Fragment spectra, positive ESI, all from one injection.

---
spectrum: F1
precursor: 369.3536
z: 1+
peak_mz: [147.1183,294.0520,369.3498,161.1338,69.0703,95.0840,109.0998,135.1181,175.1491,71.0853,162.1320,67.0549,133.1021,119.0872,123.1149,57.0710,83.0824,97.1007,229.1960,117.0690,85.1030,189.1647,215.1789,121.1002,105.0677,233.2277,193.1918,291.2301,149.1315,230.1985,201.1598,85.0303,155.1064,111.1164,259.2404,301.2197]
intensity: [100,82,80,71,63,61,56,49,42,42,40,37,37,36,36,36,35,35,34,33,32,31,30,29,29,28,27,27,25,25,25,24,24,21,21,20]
Ion formula C27H45+; adduct and structure open. RT = 13.9 min

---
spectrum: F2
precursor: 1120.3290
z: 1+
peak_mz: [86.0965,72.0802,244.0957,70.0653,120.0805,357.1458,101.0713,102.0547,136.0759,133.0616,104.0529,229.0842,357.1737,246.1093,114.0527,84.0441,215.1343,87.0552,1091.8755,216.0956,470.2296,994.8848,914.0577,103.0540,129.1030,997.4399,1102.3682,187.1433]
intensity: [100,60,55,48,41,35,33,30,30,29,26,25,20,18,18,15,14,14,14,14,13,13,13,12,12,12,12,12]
Fragments with one fitting formula: 129.1030 C6H13N2O+, 120.0805 C8H10N+, 103.0540 C8H7+, 102.0547 C4H8NO2+, 101.0713 C4H9N2O+, 87.0552 C3H7N2O+, 86.0965 C5H12N+, 84.0441 C4H6NO+, 72.0802 C4H10N+, 70.0653 C4H8N+. Possible markers: 120.0805 (phenylalanine immonium), 86.0965 (leucine or isoleucine immonium), 70.0653 (proline immonium). RT = 13.3 min

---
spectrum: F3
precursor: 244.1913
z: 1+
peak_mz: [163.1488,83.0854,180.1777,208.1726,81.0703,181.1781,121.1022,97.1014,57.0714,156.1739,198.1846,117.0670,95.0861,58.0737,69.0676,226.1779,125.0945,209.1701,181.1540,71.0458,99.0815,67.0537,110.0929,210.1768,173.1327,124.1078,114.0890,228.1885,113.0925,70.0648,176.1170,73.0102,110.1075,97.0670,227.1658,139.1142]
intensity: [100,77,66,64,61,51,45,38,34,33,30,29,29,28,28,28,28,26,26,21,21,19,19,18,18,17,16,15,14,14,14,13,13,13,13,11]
Ion formula C13H26NO3+; adduct and structure open. A better scan would help confirm this. RT = 13.1 min

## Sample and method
Species: Homo sapiens
Mass spectrometer: 6545 Q-TOF LC/MS
Material: lung cancer cell lysate
Strain: A549
Data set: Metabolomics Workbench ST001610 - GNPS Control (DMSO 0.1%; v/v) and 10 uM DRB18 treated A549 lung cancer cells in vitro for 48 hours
